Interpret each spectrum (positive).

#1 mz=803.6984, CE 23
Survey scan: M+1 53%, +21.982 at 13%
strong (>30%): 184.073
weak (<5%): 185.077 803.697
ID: Likely formula C46H95N2O6P ([M+H]+, ion C46H96N2O6P+). tR 8.6 min.
Assigned peaks: 803.697: C46H96N2O6P+ (precursor); 184.073: C5H15NO4P+

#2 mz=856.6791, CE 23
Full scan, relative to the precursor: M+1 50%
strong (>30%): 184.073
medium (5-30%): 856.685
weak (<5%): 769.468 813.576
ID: Ion formula probably C49H95NO8P+. tR 8.8 min.
Assigned peaks: 856.685: C49H95NO8P+ (precursor); 184.073: C5H15NO4P+

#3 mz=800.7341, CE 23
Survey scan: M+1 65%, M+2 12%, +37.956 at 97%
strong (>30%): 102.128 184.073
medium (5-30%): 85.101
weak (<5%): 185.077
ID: No formula scored well. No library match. tR 8.9 min.

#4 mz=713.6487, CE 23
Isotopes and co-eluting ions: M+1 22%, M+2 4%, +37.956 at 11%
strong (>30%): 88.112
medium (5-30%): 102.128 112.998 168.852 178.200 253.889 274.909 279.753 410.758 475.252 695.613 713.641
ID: Ion formula probably C43H86NO6+. The selected precursor is its M+1 isotope peak. tR 8.9 min.

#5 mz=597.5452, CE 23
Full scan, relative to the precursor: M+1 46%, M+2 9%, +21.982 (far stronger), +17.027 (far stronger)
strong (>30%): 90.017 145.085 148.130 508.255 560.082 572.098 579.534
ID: Ion formula probably C37H73O5+. tR 9.0 min.

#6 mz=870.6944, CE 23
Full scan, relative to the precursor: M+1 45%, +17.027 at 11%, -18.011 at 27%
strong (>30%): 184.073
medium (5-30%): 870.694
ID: Likely formula C50H96NO8P ([M+H]+, ion C50H97NO8P+). tR 9.0 min.
Assigned peaks: 870.694: C50H97NO8P+ (precursor); 184.073: C5H15NO4P+

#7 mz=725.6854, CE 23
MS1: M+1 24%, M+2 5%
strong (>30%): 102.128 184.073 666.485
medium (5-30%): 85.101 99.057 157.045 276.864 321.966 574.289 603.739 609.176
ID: No formula scored well. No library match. tR 9.0 min.

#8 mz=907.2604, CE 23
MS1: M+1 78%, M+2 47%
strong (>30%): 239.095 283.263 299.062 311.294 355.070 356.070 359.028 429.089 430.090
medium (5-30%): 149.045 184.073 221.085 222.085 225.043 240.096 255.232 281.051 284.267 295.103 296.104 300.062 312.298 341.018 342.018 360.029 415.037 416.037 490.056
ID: No formula scored well. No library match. tR 9.2 min.

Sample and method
Source: Homo sapiens
Mass spectrometer: Thermo Orbitrap Exploris 240
Run details: strain: HFF-hTERT fibroblasts; treatment: mock infection; material: cultured fibroblast cells; time: 24 hours post infection; chromatography: Reversed phase; Phenomenex Kinetex C18 (100 x 2.1mm,2.6um); infection status: Uninfected
Data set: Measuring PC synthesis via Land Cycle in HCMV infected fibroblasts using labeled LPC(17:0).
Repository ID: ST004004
